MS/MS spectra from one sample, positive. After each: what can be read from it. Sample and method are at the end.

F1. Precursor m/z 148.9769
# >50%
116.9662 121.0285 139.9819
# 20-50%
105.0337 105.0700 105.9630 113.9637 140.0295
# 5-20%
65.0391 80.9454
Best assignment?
Likely inorganic or metal-containing ion. A better scan would help confirm this. (p = 0.78). It comes off at 53 s.

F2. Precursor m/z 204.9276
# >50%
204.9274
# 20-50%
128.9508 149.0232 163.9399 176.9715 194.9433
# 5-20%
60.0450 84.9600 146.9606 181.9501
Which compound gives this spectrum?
Unassigned. It comes off at 53 s.

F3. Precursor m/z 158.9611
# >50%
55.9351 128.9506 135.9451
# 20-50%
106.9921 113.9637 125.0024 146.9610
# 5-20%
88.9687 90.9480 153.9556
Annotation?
Likely inorganic or metal-containing ion. (p = 0.80). It comes off at 54 s.

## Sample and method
Mass spectrometer: Q Exactive
Run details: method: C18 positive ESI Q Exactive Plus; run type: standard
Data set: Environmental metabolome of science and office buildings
Tags: built environment
Repository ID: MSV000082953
